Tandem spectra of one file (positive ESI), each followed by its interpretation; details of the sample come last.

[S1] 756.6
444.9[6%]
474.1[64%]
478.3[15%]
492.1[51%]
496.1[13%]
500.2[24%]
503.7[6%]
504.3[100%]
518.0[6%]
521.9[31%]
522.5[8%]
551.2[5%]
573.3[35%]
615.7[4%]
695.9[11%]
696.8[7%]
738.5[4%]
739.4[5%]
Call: A weak lead: PC 34:3, C42H78NO8P, [M+H]+. Observed at 20.6 min.

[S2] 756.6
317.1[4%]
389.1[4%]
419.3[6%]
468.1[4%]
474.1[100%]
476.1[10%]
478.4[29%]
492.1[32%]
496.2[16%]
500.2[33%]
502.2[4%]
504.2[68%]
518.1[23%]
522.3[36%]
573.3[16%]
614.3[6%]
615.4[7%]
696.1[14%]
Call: Best ion formula, uncertain: C42H79NO8P+. Observed at 20.7 min.

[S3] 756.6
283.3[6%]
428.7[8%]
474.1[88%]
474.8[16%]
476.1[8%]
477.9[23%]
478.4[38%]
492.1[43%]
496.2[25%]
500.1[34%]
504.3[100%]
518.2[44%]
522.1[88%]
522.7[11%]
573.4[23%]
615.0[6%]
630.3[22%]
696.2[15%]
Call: Best ion formula, uncertain: C42H79NO8P+. A better scan would help confirm this. Observed at 20.7 min.

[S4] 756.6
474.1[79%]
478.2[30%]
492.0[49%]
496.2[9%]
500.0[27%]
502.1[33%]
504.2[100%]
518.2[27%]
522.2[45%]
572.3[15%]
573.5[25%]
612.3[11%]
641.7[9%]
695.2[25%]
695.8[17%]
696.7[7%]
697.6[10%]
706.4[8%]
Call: Best ion formula, uncertain: C42H79NO8P+. Observed at 20.7 min.

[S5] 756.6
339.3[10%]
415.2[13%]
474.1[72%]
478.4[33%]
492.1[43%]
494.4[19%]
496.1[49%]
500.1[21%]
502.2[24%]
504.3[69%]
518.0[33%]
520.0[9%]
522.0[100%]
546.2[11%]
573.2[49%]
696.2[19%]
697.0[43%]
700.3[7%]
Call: Best ion formula, uncertain: C42H79NO8P+. Observed at 20.7 min.

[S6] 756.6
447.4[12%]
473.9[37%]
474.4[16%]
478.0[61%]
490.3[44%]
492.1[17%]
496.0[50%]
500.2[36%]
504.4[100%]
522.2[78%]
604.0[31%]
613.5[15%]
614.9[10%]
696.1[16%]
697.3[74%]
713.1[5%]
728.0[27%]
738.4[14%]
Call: A weak lead: PC 34:3, C42H78NO8P, [M+H]+. Observed at 20.8 min.

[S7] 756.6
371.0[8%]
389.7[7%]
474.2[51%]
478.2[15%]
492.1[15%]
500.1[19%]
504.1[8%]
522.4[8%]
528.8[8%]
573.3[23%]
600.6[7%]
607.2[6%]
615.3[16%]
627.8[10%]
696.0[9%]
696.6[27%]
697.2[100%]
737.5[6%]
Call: Best ion formula, uncertain: C42H79NO8P+. Observed at 20.9 min.

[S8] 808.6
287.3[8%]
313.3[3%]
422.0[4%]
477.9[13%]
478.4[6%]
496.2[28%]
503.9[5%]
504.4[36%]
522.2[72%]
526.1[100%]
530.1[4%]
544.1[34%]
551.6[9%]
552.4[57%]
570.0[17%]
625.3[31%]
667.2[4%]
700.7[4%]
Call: Best ion formula, uncertain: C46H83NO8P+. Observed at 21.5 min.

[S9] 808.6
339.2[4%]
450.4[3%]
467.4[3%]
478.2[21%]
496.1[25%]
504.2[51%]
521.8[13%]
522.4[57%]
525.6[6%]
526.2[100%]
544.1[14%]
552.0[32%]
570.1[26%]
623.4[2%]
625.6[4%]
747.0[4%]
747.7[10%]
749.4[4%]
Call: Best ion formula, uncertain: C46H83NO8P+. Observed at 21.8 min.

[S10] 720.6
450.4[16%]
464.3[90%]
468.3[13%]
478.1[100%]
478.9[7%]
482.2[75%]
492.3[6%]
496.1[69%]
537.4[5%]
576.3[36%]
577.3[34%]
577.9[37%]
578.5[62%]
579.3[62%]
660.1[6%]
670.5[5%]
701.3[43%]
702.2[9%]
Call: Best ion formula, uncertain: C39H79NO8P+. Observed at 22.6 min.

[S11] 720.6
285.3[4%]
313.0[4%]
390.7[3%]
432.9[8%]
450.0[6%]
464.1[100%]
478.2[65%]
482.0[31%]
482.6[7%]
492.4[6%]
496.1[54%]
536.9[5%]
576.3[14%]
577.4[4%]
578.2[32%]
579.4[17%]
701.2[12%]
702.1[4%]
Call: Best ion formula, uncertain: C39H79NO8P+. Observed at 22.6 min.

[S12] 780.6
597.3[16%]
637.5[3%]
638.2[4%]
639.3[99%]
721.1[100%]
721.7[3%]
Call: Best ion formula, uncertain: C44H79NO8P+. Observed at 22.8 min.

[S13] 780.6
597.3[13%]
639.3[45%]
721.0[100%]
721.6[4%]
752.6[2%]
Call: Best ion formula, uncertain: C44H79NO8P+. Observed at 22.8 min.

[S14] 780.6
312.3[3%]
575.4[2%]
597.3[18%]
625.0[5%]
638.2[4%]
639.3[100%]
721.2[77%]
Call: Best ion formula, uncertain: C44H79NO8P+. Observed at 22.8 min.

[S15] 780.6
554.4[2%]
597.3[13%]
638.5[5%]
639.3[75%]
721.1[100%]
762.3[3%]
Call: Best ion formula, uncertain: C44H79NO8P+. Observed at 22.9 min.

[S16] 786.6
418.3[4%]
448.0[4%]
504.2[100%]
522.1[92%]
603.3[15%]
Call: Best ion formula, uncertain: C44H85NO8P+. Observed at 24.6 min.

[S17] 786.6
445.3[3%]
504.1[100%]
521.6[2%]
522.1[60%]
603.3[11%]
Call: Best ion formula, uncertain: C44H85NO8P+. A better scan would help confirm this. Observed at 24.7 min.

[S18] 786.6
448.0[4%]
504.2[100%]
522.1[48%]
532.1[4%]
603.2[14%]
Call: Best ion formula, uncertain: C44H85NO8P+. Observed at 24.7 min.

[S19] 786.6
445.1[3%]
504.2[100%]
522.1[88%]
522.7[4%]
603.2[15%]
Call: Best ion formula, uncertain: C44H85NO8P+. Observed at 24.7 min.

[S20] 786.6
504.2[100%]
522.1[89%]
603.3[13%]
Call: Best ion formula, uncertain: C44H85NO8P+. Observed at 24.8 min.

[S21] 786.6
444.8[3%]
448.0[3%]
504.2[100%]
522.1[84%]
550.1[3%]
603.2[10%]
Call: Best ion formula, uncertain: C44H85NO8P+. Observed at 24.8 min.

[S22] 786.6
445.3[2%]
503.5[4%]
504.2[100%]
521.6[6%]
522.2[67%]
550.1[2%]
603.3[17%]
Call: Best ion formula, uncertain: C44H85NO8P+. Observed at 24.9 min.

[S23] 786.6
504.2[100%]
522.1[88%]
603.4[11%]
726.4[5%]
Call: Best ion formula, uncertain: C44H85NO8P+. Observed at 24.9 min.

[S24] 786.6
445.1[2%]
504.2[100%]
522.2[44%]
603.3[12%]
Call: Best ion formula, uncertain: C44H85NO8P+. A better scan would help confirm this. Observed at 25.0 min.

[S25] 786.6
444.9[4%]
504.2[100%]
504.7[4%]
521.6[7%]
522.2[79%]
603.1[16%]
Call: Best ion formula, uncertain: C44H85NO8P+. A better scan would help confirm this. Observed at 25.0 min.

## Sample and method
Species: Homo sapiens
Preparation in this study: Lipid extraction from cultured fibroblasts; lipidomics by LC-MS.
Material: fibroblast cells
Treatment: mock infection
Dataset: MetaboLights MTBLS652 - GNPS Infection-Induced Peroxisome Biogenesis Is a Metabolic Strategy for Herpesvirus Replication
Tags: GNPS Metabolomics MetaboLights
